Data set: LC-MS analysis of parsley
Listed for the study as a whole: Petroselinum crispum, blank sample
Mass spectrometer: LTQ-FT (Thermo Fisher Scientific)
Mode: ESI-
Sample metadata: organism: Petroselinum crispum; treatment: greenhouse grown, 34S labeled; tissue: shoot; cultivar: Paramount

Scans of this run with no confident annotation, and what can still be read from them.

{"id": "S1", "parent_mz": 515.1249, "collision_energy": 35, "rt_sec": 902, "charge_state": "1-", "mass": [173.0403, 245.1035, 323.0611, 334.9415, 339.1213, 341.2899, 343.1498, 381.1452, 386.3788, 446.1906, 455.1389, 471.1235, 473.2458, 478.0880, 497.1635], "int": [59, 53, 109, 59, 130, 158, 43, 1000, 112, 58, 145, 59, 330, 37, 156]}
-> Ion formula probably C18H27O17-. This ion alone may not settle the call. Much of the strong signal is not assigned to this ion.

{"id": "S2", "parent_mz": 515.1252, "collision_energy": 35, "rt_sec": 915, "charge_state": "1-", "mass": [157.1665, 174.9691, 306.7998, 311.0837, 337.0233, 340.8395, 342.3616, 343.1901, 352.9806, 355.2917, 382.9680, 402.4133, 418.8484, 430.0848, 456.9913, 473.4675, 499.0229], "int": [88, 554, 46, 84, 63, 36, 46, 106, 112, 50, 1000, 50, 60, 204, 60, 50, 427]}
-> Ion formula probably C18H27O17-. This ion alone may not settle the call. Much of the strong signal is not assigned to this ion.

{"id": "S3", "parent_mz": 533.1356, "collision_energy": 35, "rt_sec": 916, "charge_state": "1-", "mass": [191.0859], "int": [1000], "annotation": ["C15H11-"]}
-> Ion formula probably C18H29O18-. A better scan would help confirm this.

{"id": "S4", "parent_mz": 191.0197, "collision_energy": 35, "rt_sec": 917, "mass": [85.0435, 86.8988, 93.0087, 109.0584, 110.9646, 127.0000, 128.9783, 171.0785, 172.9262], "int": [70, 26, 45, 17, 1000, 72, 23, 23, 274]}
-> Likely inorganic or metal-containing ion. The spectrum may be mixed.

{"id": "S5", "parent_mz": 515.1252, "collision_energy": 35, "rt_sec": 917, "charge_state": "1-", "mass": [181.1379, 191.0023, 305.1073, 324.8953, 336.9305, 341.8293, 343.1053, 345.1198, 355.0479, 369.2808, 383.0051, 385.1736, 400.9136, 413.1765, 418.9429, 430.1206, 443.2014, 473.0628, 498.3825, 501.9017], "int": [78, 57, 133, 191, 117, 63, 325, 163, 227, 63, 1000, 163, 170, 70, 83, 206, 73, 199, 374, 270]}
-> Ion formula probably C18H27O17-. This ion alone may not settle the call. Much of the strong signal is not assigned to this ion.

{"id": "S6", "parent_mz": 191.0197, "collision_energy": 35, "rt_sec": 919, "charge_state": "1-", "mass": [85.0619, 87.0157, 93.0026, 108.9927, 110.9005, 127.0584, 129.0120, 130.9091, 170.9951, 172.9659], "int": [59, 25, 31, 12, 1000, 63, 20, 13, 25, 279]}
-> Ion formula probably C6H7O7-. Much of the strong signal is not assigned to this ion. The spectrum may be mixed.

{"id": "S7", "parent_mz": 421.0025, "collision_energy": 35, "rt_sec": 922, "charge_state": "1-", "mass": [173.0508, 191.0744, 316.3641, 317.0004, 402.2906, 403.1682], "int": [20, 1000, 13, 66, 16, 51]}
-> Tentative formulas, best first: C15H13BrF3N2O4-, score 0.88. Top candidate: [M-H]- of C15H14BrF3N2O4.

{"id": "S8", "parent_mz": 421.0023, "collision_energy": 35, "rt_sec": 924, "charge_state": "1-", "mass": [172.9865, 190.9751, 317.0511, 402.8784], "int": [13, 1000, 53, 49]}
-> Likely inorganic or metal-containing ion.

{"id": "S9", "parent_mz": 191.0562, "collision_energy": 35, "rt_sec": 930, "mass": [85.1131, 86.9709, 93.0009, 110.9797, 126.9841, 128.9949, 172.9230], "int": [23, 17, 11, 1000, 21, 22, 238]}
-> Ion formula probably C7H11O6-. Much of the strong signal is not assigned to this ion. The spectrum may be mixed.

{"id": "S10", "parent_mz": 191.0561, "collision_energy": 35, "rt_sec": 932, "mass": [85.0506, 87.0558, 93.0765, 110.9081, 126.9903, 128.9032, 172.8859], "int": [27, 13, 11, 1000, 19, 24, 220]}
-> Ion formula probably C7H11O6-. A better scan would help confirm this. Much of the strong signal is not assigned to this ion. The spectrum may be mixed.

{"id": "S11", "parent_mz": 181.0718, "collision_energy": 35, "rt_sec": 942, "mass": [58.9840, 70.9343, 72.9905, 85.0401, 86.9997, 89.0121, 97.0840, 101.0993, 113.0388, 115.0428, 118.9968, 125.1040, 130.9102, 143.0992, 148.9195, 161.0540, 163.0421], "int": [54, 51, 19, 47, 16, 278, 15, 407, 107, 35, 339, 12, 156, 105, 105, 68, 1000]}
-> Ion formula probably C6H13O6-. Much of the strong signal is not assigned to this ion. The spectrum may be mixed.

{"id": "S12", "parent_mz": 341.1086, "collision_energy": 35, "rt_sec": 944, "charge_state": "1-", "mass": [100.9477, 112.9510, 118.8938, 125.1312, 131.0399, 143.0544, 148.9819, 160.9450, 178.9825, 236.9530, 295.3123, 297.0536, 322.8212], "int": [91, 156, 171, 18, 89, 186, 25, 226, 1000, 13, 31, 10, 11], "annotation": ["", "", "", "", "", "", "", "", "C4H3O8-", "", "", "", ""]}
-> Ion formula probably C12H21O11-.

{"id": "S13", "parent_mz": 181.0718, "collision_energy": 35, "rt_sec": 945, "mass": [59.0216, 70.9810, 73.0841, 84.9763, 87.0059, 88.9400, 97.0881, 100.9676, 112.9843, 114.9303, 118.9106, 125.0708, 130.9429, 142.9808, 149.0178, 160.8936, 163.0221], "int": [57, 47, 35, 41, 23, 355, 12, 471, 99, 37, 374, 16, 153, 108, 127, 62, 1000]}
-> Ion formula probably C6H13O6-. A better scan would help confirm this. Much of the strong signal is not assigned to this ion.

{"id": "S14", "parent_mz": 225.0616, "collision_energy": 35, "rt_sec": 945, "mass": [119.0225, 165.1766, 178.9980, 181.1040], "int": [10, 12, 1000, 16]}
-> Ion formula probably C7H13O8-. This ion alone may not settle the call. Much of the strong signal is not assigned to this ion.

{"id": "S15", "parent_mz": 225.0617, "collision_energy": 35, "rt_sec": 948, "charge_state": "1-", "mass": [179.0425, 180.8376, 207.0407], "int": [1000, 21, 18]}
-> Ion formula probably C7H13O8-. This ion alone may not settle the call. Much of the strong signal is not assigned to this ion.

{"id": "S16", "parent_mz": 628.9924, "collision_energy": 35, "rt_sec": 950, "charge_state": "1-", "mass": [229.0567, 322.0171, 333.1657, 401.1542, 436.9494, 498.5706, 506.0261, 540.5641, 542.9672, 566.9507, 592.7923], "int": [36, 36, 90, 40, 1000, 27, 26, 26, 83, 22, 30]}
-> Likely inorganic or metal-containing ion.

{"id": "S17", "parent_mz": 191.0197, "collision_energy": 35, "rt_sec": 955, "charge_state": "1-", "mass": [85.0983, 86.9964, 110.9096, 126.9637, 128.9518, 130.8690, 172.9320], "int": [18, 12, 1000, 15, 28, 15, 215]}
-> Ion formula probably C6H7O7-. Much of the strong signal is not assigned to this ion. The spectrum may be mixed.

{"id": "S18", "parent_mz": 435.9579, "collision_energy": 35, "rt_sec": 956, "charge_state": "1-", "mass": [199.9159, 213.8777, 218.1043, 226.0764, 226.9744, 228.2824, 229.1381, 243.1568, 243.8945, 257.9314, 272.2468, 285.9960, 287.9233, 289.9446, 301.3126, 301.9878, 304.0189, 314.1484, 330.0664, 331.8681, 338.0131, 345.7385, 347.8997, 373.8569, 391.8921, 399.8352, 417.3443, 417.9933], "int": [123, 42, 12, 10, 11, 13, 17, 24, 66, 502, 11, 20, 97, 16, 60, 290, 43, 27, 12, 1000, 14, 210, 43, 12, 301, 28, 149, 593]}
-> Likely inorganic or metal-containing ion.

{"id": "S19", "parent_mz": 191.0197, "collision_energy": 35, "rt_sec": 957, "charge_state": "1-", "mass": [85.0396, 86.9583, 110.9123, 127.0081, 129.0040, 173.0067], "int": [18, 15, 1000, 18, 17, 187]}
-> Ion formula probably C6H7O7-. A better scan would help confirm this. Much of the strong signal is not assigned to this ion. The spectrum may be mixed.
